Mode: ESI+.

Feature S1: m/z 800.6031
81.070/3,84.081/8,107.086/3,121.101/3,135.117/4,
159.117/3,161.132/3,227.180/4 C17H23+,241.196/2,319.241/3,
337.252/37 C24H33O+,338.255/10,339.268/3,355.218/4,355.263/100 C24H35O2+,
356.267/28,357.278/25 C24H37O2+,358.281/3,373.274/55 C24H37O3+,374.278/17,
408.311/67 C24H42NO4+,409.308/14 C28H41O2+
Best ion formula, uncertain: C48H82NO8+. Another ion of the same compound would help confirm this. Confidence 0.72. Observed at 5.0 min.

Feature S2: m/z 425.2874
81.070/9 C6H9+,93.070/5 C7H9+,95.085/12 C7H11+,107.085/7 C8H11+,109.101/9 C8H13+,
119.086/6 C9H11+,121.101/8 C9H13+,133.101/6 C10H13+,135.080/10 C9H11O+,135.117/5 C10H15+,
137.060/6 C8H9O2+,145.101/5 C11H13+,147.117/6 C11H15+,149.096/4 C10H13O+,159.117/7 C12H15+,
161.132/7 C12H17+,173.132/6 C13H17+,175.148/5 C13H19+,177.164/5 C13H21+,189.164/5 C14H21+,
351.251/5,425.287/100 precursor
Best ion formula, uncertain: C22H42NaO6+. Another ion of the same compound would help confirm this. Confidence 0.73. Observed at 5.0 min.

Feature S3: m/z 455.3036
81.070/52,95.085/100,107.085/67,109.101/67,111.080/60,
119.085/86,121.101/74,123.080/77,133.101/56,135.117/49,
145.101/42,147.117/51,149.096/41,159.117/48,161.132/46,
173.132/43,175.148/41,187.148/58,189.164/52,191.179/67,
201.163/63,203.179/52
Fragments with one fitting formula: 173.132 C13H17+, 161.132 C12H17+, 159.117 C12H15+, 147.117 C11H15+, 145.101 C11H13+, 135.117 C10H15+, 133.101 C10H13+, 121.101 C9H13+, 119.085 C9H11+, 109.101 C8H13+, 107.085 C8H11+, 95.085 C7H11+, 81.070 C6H9+. Formula candidates: C31H39N2O+ (100% of fragment height). Observed at 5.0 min.

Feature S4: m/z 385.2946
57.034/16 C3H5O+,59.061/22,67.055/45 C5H7+,69.070/24 C5H9+,71.049/23 C4H7O+,
81.070/100 C6H9+,83.086/20 C6H11+,85.028/18 C4H5O2+,93.070/23 C7H9+,95.085/98 C7H11+,
107.085/28 C8H11+,109.101/60 C8H13+,121.101/43 C9H13+,123.117/31 C9H15+,133.101/22 C10H13+,
135.117/28 C10H15+,147.116/20 C11H15+,159.117/16 C12H15+,161.133/22 C12H17+,175.111/18 C12H15O+,
261.221/26,279.232/32 C18H31O2+
Best ion formula, uncertain: C22H41O5+. Confidence 0.53. Observed at 5.0 min.

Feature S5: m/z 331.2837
55.055/31 C4H7+,57.070/26 C4H9+,67.055/30 C5H7+,69.070/89 C5H9+,81.070/70 C6H9+,
83.086/95 C6H11+,95.085/81 C7H11+,97.101/100 C7H13+,107.085/30 C8H11+,109.101/58 C8H13+,
111.117/47 C8H15+,121.101/43 C9H13+,123.117/32 C9H15+,133.101/27 C10H13+,135.117/39 C10H15+,
147.117/28 C11H15+,149.060/26,149.132/39 C11H17+,163.148/27 C12H19+,245.226/53 C18H29+,
263.236/62 C18H31O+,281.247/34 C18H33O2+
Tentatively methyl 10,18-dihydroxyoctadecanoate, COC(=O)CCCCCCCCC(O)CCCCCCCCO or a related isomer (C19H38O4, [M+H]+). Class: Fatty Acyls. Confidence 0.51. Observed at 5.0 min.
Structure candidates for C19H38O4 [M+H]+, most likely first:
- 0.18 methyl 9,18-dihydroxyoctadecanoate, COC(=O)CCCCCCCC(O)CCCCCCCCCO
- 0.16 methyl 10,18-dihydroxyoctadecanoate, COC(=O)CCCCCCCCC(O)CCCCCCCCO
- 0.04 methyl 9,10-dihydroxyoctadecanoate, CCCCCCCCC(O)C(O)CCCCCCCC(=O)OC
- 0.62 none of these

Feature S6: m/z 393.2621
57.070/5 C4H9+,67.055/8 C5H7+,69.070/5 C5H9+,71.086/7 C5H11+,72.081/10,
81.070/10 C6H9+,95.085/12 C7H11+,107.085/6 C8H11+,109.101/8 C8H13+,114.091/26,
115.037/43 C3H8NaO3+,115.095/6,121.101/6 C9H13+,123.117/5 C9H15+,131.085/5 C10H11+,
131.118/21,147.116/5 C11H15+,149.023/14,150.027/10,161.133/5 C12H17+,
301.214/9,393.262/100 precursor
Ion C21H38NaO5+, likely [M+Na]+ of C21H38O5; structure open. A better scan would help confirm this. Confidence 0.74. Observed at 5.0 min.

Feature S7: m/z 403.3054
67.054/56 C5H7+,69.070/30 C5H9+,71.086/22 C5H11+,79.054/22 C6H7+,81.070/100 C6H9+,
85.101/22 C6H13+,93.070/32 C7H9+,95.086/94 C7H11+,107.085/25 C8H11+,109.101/75 C8H13+,
113.096/27 C7H13O+,121.101/33 C9H13+,123.117/31 C9H15+,133.101/45 C10H13+,135.117/31 C10H15+,
137.132/24 C10H17+,147.117/32 C11H15+,149.132/31 C11H17+,161.132/25 C12H17+,173.117/23 C9H17O3+,
261.221/27,279.231/86
Ion C22H43O6+, likely [M+H]+ of C22H42O6; structure open. Confidence 0.78. Observed at 5.1 min.

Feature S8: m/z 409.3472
81.070/56 C6H9+,95.085/97 C7H11+,107.085/59 C8H11+,109.101/97 C8H13+,114.091/42,
119.085/51 C9H11+,121.101/63 C9H13+,123.117/34 C9H15+,131.118/36,133.101/38 C10H13+,
135.080/60 C9H11O+,135.117/48 C10H15+,145.101/37 C11H13+,147.117/44 C11H15+,149.133/51 C11H17+,
159.117/38 C12H15+,161.132/49 C12H17+,175.148/39 C13H19+,177.164/46 C13H21+,189.164/32 C14H21+,
201.163/47 C15H21+,409.347/100 precursor
The ion is C29H45O+. A better scan would help confirm this. Confidence 0.96. Observed at 5.1 min.

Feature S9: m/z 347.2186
67.055/15 C5H7+,69.070/12 C5H9+,81.070/26 C6H9+,83.086/12 C6H11+,93.070/10 C7H9+,
95.086/29 C7H11+,107.086/10 C8H11+,109.101/28 C8H13+,121.101/19 C9H13+,123.117/9 C9H15+,
133.101/11 C10H13+,135.117/14 C10H15+,137.096/9 C9H13O+,155.106/19 C9H15O2+,161.133/11 C12H17+,
173.117/33 C9H17O3+,179.143/10 C12H19O+,187.133/23 C10H19O3+,249.185/57 C16H25O2+,281.211/34,
313.236/9,347.219/100 precursor
Ion C19H32NaO4+, likely [M+Na]+ of C19H32O4; structure open. A better scan would help confirm this. Confidence 0.75. Observed at 5.1 min.

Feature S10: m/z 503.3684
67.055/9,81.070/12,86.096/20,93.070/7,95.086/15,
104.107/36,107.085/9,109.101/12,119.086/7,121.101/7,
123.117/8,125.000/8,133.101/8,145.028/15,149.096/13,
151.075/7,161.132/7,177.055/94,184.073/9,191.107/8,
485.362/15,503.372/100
Fragments with one fitting formula: 161.132 C12H17+, 133.101 C10H13+, 123.117 C9H15+, 121.101 C9H13+, 119.086 C9H11+, 109.101 C8H13+, 107.085 C8H11+, 104.107 C5H14NO+, 95.086 C7H11+, 93.070 C7H9+, 86.096 C5H12N+, 81.070 C6H9+, 67.055 C5H7+. Observed at 5.1 min.

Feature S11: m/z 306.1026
81.070/5 C6H9+,91.054/10 C7H7+,92.058/4,93.070/5 C7H9+,95.060/7 C5H7N2+,
95.085/4 C7H11+,105.070/4 C8H9+,107.085/4 C8H11+,108.056/12 C5H6N3+,119.086/4 C9H11+,
133.101/3 C10H13+,136.087/8 C7H10N3+,142.993/4 C2H8O3PS+,164.118/42 C9H14N3+,165.121/4,
185.132/3,213.241/4,219.174/3,274.077/3,275.200/8,
278.072/6 C9H17N3O3PS+,306.103/100 precursor
[M+H]+ of C11H20N3O3PS; best candidate, uncertain: CCN(CC)c1nc(C)cc(OP(=S)(OC)OC)n1. Confidence 0.68. Observed at 5.1 min.
Structure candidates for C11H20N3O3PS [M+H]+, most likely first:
- 0.68 CCN(CC)c1nc(C)cc(OP(=S)(OC)OC)n1
- 0.32 none of these

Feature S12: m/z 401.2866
59.061/2,69.070/1,81.070/3 C6H9+,83.086/2,85.029/1,
93.070/2 C7H9+,95.085/4 C7H11+,107.086/3 C8H11+,109.101/2 C8H13+,115.036/39 C3H8NaO3+,
119.086/1,121.101/2 C9H13+,123.116/1,135.117/1,145.061/1,
147.117/1,297.297/2,309.239/3 C17H34NaO3+,401.287/100 precursor
Ion C20H42NaO6+, likely [M+Na]+ of C20H42O6; structure open. Confidence 0.71. Observed at 5.1 min.

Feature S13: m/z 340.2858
56.965/41,62.060/100 C2H8NO+,67.055/51 C5H7+,69.070/43 C5H9+,71.049/61 C4H7O+,
81.070/84 C6H9+,83.086/42 C6H11+,93.070/50 C7H9+,95.085/91 C7H11+,97.101/42 C7H13+,
97.991/33,107.085/44 C8H11+,109.101/59 C8H13+,121.101/60 C9H13+,131.085/38 C10H11+,
133.101/38 C10H13+,135.117/67 C10H15+,161.132/31 C12H17+,217.195/34,248.160/49,
307.198/41,322.274/46 C20H36NO2+
Tentatively the lipid NAE 18:2;O (C20H37NO3, [M+H]+). Confidence 0.52. Observed at 5.1 min.

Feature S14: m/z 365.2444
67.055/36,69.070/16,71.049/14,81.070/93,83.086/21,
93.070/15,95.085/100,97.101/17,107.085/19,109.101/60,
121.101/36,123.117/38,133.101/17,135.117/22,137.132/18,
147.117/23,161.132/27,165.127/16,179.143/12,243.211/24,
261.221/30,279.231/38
Fragments with one fitting formula: 161.132 C12H17+, 147.117 C11H15+, 137.132 C10H17+, 135.117 C10H15+, 133.101 C10H13+, 123.117 C9H15+, 121.101 C9H13+, 109.101 C8H13+, 107.085 C8H11+, 97.101 C7H13+, 95.085 C7H11+, 93.070 C7H9+, 83.086 C6H11+, 81.070 C6H9+, 69.070 C5H9+, 67.055 C5H7+. Formula candidates: C25H33O2+ (100% of fragment height); C18H38O5P+ (96% of fragment height). Observed at 5.1 min.

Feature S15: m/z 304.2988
58.066/17 C3H8N+,91.054/53 C7H7+,92.058/4,95.085/1,107.085/1,
109.101/1,135.117/1,212.237/27 C14H30N+,213.241/4,304.299/100 precursor
Likely Benzododecinium, CCCCCCCCCCCC[N+](C)(C)Cc1ccccc1 or a close isomer (C21H38N, [M]+). Class: Benzene and substituted derivatives. Confidence 0.82. Observed at 5.1 min.
Structure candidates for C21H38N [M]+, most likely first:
- 0.82 Benzododecinium, CCCCCCCCCCCC[N+](C)(C)Cc1ccccc1
- 0.18 none of these

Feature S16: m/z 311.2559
67.054/50 C5H7+,69.070/19 C5H9+,71.049/17 C4H7O+,79.054/11 C6H7+,81.070/96 C6H9+,
83.086/18 C6H11+,85.065/14 C5H9O+,93.070/19 C7H9+,95.085/100 C7H11+,97.101/15 C7H13+,
107.085/17 C8H11+,109.101/54 C8H13+,119.085/13 C9H11+,121.101/30 C9H13+,123.117/26 C9H15+,
133.101/14 C10H13+,135.117/22 C10H15+,137.132/10 C10H17+,147.117/18 C11H15+,161.132/19 C12H17+,
261.221/16 C18H29O+,279.231/17 C18H31O2+
The ion is C19H35O3+. A better scan would help confirm this. Confidence 0.96. Observed at 5.1 min.

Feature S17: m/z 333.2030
58.066/6,67.055/6 C5H7+,69.070/5 C5H9+,81.070/11 C6H9+,82.073/3,
83.086/4 C6H11+,91.054/15 C7H7+,93.070/3 C7H9+,95.086/10 C7H11+,96.089/5,
97.101/3 C7H13+,109.101/6 C8H13+,110.105/4,121.101/4 C9H13+,123.044/9 C7H7O2+,
123.117/3 C9H15+,135.117/3 C10H15+,149.060/12 C9H9O2+,240.269/6,279.232/4,
282.240/3,333.203/100 precursor
Best ion formula, uncertain: C18H30NaO4+. Confidence 0.58. Observed at 5.1 min.

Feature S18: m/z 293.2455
67.055/64 C5H7+,69.070/11 C5H9+,79.054/10 C6H7+,81.070/100 C6H9+,83.086/12 C6H11+,
93.070/13 C7H9+,95.085/95 C7H11+,97.101/10 C7H13+,107.085/14 C8H11+,109.101/52 C8H13+,
119.085/11 C9H11+,121.101/21 C9H13+,123.117/26 C9H15+,133.101/13 C10H13+,135.117/14 C10H15+,
137.132/11 C10H17+,147.117/17 C11H15+,161.132/16 C12H17+,165.127/9 C11H17O+,243.210/13 C18H27+,
261.221/13 C18H29O+,293.248/10 precursor
Tentatively the lipid FA 18:3 methyl ester (C19H32O2, [M+H]+). A better scan would help confirm this. Confidence 0.72. Observed at 5.1 min.

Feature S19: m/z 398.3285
57.070/14 C4H9+,67.054/16 C5H7+,69.045/30,69.070/13 C5H9+,72.081/26 C4H10N+,
81.070/34 C6H9+,83.086/12 C6H11+,85.028/100 C4H5O2+,95.086/41 C7H11+,107.086/19 C8H11+,
109.101/23 C8H13+,118.086/17 C5H12NO2+,121.101/20 C9H13+,135.117/19 C10H15+,147.116/13 C11H15+,
149.133/19 C11H17+,161.132/18 C12H17+,163.148/21 C12H19+,296.294/36 C19H38NO+,379.313/18,
381.316/13,398.326/35 precursor
Best ion formula, uncertain: C23H44NO4+. Confidence 0.80. Observed at 5.1 min.

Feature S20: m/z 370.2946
60.045/25 C2H6NO+,67.055/9 C5H7+,81.070/20 C6H9+,83.086/4 C6H11+,93.070/4 C7H9+,
95.085/23 C7H11+,107.085/4 C8H11+,109.101/12 C8H13+,121.101/8 C9H13+,123.117/6 C9H15+,
135.117/5 C10H15+,147.117/4 C11H15+,149.096/9 C10H13O+,154.122/4 C9H16NO+,158.154/6 C9H20NO+,
161.132/4 C12H17+,261.221/4 C18H29O+,279.231/4 C18H31O2+,296.258/6 C18H34NO2+,328.284/19 C19H38NO3+,
329.288/4,370.295/100 precursor
Best ion formula, uncertain: C21H40NO4+. Confidence 0.57. Observed at 5.2 min.

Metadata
Species: Mus musculus
Acquired on: Q Exactive
Strain: C57BL/6N
Material: feces
Method: C18 UHPLC, Q Exactive, positive mode
Data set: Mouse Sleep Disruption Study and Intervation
Keywords: Sleep Disruption
Accession: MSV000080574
